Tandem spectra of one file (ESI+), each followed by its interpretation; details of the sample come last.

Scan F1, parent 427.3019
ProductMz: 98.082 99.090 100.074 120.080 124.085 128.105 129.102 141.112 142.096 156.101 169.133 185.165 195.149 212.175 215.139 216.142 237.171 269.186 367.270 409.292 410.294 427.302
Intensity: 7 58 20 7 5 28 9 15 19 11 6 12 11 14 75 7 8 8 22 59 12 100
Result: Likely leupeptin, CC(=O)NC(CC(C)C)C(=O)NC(CC(C)C)C(=O)NC(C=O)CCCNC(=N)N or a close isomer (C20H38N6O4, [M+H]+). Class: Carboxylic acids and derivatives. Elutes at 4.5 min.
Chance of each structure for C20H38N6O4 [M+H]+: leupeptin, CC(=O)NC(CC(C)C)C(=O)NC(CC(C)C)C(=O)NC(C=O)CCCNC(=N)N, p=0.23; Acetyl-leucyl-isoleucyl-argininal, CCC(C)C(NC(=O)C(CC(C)C)NC(C)=O)C(=O)NC(C=O)CCCNC(=N)N, p=0.03; none of these, p=0.74
Annotated peaks: 99.090 = C5H11N2+; 100.074 = C5H10NO+; 120.080 = C8H10N+; 124.085 = C6H10N3+; 128.105 = C7H14NO+; 129.102 = C6H13N2O+; 141.112 = C6H13N4+; 142.096 = C6H12N3O+; 156.101 = C8H14NO2+; 169.133 = C9H17N2O+; 185.165 = C10H21N2O+; 195.149 = C11H19N2O+; 237.171 = C12H21N4O+; 367.270 = C19H35N4O3+; 409.292 = C20H37N6O3+; 427.302 = C20H39N6O4+ precursor

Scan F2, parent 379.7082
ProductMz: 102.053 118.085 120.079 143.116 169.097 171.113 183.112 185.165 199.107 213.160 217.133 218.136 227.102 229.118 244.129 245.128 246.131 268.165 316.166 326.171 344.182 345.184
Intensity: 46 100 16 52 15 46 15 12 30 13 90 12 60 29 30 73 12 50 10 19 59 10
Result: By mass alone: 118.085 C5H12NO2+, 102.053 C4H8NO2+. No formula scored well. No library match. Elutes at 5.4 min.

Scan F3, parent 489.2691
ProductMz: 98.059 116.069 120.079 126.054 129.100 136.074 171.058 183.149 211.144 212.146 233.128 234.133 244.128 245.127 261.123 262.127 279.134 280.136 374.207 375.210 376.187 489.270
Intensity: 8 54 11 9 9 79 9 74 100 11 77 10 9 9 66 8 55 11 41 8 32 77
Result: [M+H]+ of C25H36N4O6; a weak lead is CC(C)CC(N)C(=O)N1CCCC1C(=O)NC(Cc1ccc(O)cc1)C(=O)N1CCCC1C(=O)O or something close to it. Class: Polypeptides. Elutes at 4.5 min.
Chance of each structure for C25H36N4O6 [M+H]+: CC(C)CC(N)C(=O)N1CCCC1C(=O)NC(Cc1ccc(O)cc1)C(=O)N1CCCC1C(=O)O, p=0.34; CCC(C)C(N)C(=O)N1CCCC1C(=O)NC(Cc1ccc(O)cc1)C(=O)N1CCCC1C(=O)O (in silico), p=0.06; none of these, p=0.60
Annotated peaks: 98.059 = C5H8NO+; 116.069 = C5H10NO2+; 120.079 = C8H10N+; 126.054 = C6H8NO2+; 129.100 = C6H13N2O+; 136.074 = C8H10NO+; 171.058 = C3H11N2O6+; 183.149 = C10H19N2O+; 245.127 = C14H17N2O2+; 489.270 = C25H37N4O6+ precursor

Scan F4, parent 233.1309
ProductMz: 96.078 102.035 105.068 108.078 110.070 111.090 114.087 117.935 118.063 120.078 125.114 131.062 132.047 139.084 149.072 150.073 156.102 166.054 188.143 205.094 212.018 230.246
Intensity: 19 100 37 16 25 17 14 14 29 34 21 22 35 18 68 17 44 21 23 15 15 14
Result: Tentative composition C10H21N2O2S+. The call may need more than this one scan. Elutes at 6.1 min.
Annotated peaks: 102.035 = C4H8NS+; 105.068 = C8H9+; 108.078 = C7H10N+; 111.090 = C6H11N2+; 118.063 = C8H8N+; 120.078 = C8H10N+; 131.062 = C5H11N2S+; 132.047 = C5H10NOS+; 139.084 = C7H11N2O+; 149.072 = C5H13N2OS+; 156.102 = C8H14NO2+

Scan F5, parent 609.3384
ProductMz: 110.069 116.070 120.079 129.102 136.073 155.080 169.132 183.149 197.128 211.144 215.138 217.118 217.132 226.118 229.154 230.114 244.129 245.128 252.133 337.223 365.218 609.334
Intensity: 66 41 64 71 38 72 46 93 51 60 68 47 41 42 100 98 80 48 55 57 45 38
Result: By mass alone: 116.070 C5H10NO2+. No formula scored well. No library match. Elutes at 5.0 min.

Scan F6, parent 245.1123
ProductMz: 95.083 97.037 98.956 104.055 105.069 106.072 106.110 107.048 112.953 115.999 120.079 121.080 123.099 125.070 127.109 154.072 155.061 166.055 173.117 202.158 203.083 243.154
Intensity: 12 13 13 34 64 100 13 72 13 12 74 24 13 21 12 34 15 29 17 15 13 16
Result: Tentative composition C10H17N2O5+. The call may need more than this one scan. Elutes at 5.7 min.
Annotated peaks: 97.037 = C4H5N2O+; 105.069 = C8H9+; 107.048 = C7H7O+; 120.079 = C8H10N+; 125.070 = C6H9N2O+; 127.109 = C8H15O+; 173.117 = C9H17O3+

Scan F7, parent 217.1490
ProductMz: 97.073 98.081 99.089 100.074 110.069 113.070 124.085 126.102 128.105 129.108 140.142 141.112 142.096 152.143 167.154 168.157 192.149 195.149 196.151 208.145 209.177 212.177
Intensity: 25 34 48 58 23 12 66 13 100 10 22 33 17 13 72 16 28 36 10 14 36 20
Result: By mass alone: 152.143 C10H18N+, 140.142 C9H18N+. No formula scored well. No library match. Elutes at 4.8 min.

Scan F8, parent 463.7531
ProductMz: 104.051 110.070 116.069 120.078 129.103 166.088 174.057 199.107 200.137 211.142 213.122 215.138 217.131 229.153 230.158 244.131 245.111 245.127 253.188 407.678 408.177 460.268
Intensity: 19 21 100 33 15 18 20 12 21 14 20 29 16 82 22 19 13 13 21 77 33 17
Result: By mass alone: 116.069 C5H10NO2+. No formula scored well. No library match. Elutes at 6.0 min.

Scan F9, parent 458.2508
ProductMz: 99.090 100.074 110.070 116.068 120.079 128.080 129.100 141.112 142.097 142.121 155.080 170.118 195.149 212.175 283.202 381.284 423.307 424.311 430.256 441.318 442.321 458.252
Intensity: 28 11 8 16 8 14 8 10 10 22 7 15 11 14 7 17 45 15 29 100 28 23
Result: Tentative composition C22H32N7O4+. A better scan would help confirm this. Much of the strong signal is not assigned to this ion. Elutes at 5.1 min.

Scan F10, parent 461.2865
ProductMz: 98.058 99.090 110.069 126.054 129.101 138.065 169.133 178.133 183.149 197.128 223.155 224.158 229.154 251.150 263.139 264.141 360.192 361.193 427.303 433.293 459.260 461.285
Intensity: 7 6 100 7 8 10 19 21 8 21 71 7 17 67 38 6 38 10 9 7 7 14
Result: Tentative composition C23H37N6O4+. Elutes at 4.7 min.
Annotated peaks: 98.058 = C5H8NO+; 99.090 = C5H11N2+; 110.069 = C5H8N3+; 126.054 = C6H8NO2+; 129.101 = C6H13N2O+; 138.065 = C6H8N3O+; 169.133 = C9H17N2O+; 183.149 = C10H19N2O+; 197.128 = C10H17N2O2+; 263.139 = C14H19N2O3+; 461.285 = C23H37N6O4+ precursor

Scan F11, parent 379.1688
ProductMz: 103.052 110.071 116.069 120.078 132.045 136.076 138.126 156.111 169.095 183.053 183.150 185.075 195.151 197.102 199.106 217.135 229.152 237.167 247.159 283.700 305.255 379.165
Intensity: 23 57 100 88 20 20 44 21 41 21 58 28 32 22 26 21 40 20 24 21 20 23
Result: Tentative composition C19H27N2O4S+. This ion alone may not settle the call. Elutes at 6.2 min.
Annotated peaks: 103.052 = C8H7+; 116.069 = C5H10NO2+; 120.078 = C8H10N+; 138.126 = C9H16N+; 169.095 = C8H13N2O2+; 183.053 = C11H7N2O+; 199.106 = C9H15N2O3+; 217.135 = C10H21N2OS+; 229.152 = C11H21N2O3+; 237.167 = C15H25S+; 379.165 = C19H27N2O4S+ precursor

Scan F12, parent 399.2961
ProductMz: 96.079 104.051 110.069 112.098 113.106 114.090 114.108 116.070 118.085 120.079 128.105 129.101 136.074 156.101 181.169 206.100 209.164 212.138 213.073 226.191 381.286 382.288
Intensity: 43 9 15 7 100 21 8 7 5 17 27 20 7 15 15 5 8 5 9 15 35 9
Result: Tentative composition C20H39N4O4+. Elutes at 4.6 min.
Annotated peaks: 96.079 = C6H10N+; 110.069 = C5H8N3+; 113.106 = C6H13N2+; 114.090 = C6H12NO+; 116.070 = C5H10NO2+; 118.085 = C5H12NO2+; 120.079 = C8H10N+; 128.105 = C7H14NO+; 129.101 = C6H13N2O+; 136.074 = C8H10NO+; 156.101 = C8H14NO2+; 181.169 = C11H21N2+; 209.164 = C12H21N2O+; 212.138 = C10H18N3O2+; 381.286 = C20H37N4O3+

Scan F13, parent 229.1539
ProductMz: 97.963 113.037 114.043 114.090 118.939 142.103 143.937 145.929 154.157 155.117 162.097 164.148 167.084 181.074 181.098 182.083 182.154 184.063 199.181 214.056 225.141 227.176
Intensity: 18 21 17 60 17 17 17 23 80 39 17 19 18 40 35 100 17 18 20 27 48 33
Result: Ion formula C11H21N2O3+; adduct and structure open. A better scan would help confirm this. Much of the strong signal is not assigned to this ion. Elutes at 5.6 min.

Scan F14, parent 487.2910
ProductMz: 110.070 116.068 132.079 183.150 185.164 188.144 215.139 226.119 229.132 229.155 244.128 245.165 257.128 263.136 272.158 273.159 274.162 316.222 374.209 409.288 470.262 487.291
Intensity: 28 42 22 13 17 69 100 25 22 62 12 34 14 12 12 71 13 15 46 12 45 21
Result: Likely formula C26H38N4O5 ([M+H]+, ion C26H39N4O5+). A better scan would help confirm this. Elutes at 6.3 min.
Annotated peaks: 110.070 = C5H8N3+; 116.068 = C5H10NO2+; 132.079 = C9H10N+; 185.164 = C10H21N2O+; 188.144 = C13H18N+; 229.132 = C14H17N2O+; 245.165 = C15H21N2O+; 263.136 = C14H19N2O3+; 272.158 = C12H22N3O4+; 273.159 = C16H21N2O2+; 374.209 = C25H28NO2+; 470.262 = C26H36N3O5+; 487.291 = C26H39N4O5+ precursor

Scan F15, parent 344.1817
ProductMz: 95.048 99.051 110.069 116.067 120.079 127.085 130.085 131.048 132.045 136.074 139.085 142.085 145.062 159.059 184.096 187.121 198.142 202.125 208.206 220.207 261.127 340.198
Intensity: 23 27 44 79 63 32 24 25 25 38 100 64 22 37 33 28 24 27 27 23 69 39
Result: No formula scored well. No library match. Elutes at 6.1 min.

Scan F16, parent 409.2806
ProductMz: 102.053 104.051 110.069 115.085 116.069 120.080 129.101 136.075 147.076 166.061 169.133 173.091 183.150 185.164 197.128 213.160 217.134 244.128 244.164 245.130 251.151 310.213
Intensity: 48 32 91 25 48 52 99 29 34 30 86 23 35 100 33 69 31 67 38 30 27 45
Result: By mass alone: 116.069 C5H10NO2+, 115.085 C5H11N2O+, 102.053 C4H8NO2+. No formula scored well. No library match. Elutes at 4.5 min.

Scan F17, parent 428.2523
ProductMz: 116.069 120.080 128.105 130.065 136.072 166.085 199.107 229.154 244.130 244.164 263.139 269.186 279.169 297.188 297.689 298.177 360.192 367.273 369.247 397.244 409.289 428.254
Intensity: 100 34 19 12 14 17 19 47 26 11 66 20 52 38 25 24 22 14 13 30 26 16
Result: By mass alone: 116.069 C5H10NO2+. Tentative formulas, best first: C22H39NO5P+ 0.30; C24H34N3O4+ 0.23. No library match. Elutes at 5.9 min.

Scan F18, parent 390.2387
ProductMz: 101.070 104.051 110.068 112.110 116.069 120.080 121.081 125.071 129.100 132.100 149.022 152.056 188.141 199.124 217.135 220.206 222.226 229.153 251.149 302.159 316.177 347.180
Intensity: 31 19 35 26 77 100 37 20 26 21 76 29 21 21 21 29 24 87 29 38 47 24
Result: Tentative composition C21H32N3O4+. A better scan would help confirm this. Elutes at 6.4 min.
Annotated peaks: 101.070 = C4H9N2O+; 110.068 = C5H8N3+; 112.110 = C7H14N+; 116.069 = C5H10NO2+; 120.080 = C8H10N+; 125.071 = C6H9N2O+; 129.100 = C6H13N2O+; 132.100 = C6H14NO2+; 149.022 = C8H5O3+; 188.141 = C13H18N+; 220.206 = C15H26N+; 229.153 = C11H21N2O3+

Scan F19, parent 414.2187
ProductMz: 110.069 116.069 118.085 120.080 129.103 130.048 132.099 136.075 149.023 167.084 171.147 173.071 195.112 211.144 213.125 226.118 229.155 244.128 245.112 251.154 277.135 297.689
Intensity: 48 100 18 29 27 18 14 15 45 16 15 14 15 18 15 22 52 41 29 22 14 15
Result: By mass alone: 118.085 C5H12NO2+, 116.069 C5H10NO2+. Tentative formulas, best first: C23H32N3O2S+ 0.15. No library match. Elutes at 5.6 min.

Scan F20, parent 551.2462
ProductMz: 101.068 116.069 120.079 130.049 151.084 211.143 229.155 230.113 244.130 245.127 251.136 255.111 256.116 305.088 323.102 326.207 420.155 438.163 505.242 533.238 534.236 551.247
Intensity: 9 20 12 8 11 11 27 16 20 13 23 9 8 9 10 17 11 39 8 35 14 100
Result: Mass differences fit CH2O2 to 505.242. By mass alone: 116.069 C5H10NO2+, 101.068 C4H9N2O+. Tentative formulas, best first: C29H35N4O7+ 0.24. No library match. Elutes at 6.5 min.

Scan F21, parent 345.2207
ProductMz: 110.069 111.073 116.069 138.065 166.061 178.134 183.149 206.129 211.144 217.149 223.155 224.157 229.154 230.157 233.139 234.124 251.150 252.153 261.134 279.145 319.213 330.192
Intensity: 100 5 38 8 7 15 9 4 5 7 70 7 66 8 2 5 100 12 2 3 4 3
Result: Reads as magnesium adduct ion (MgC13H34N2O5Na+). Elutes at 5.5 min.

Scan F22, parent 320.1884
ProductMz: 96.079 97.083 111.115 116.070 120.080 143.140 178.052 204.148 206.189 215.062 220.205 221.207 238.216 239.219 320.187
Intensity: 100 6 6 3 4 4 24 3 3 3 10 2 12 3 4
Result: Tentative formulas, best first: C15H30NO4S+ 0.82. If right, neutral C15H29NO4S, [M+H]+. Assuming C15H30NO4S+: fragments: 238.216 C15H28NO+, 220.205 C15H26N+, 178.052 C6H12NO3S+, 143.140 C9H19O+, 111.115 C8H15+, 96.079 C6H10N+. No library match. Elutes at 6.3 min.

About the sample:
Organism: Xenorhabdus
Mass spectrometer: impact
Preparation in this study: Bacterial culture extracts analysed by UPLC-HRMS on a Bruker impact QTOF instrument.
Study: Xenorhabdus Photorhabdus GoetheUni
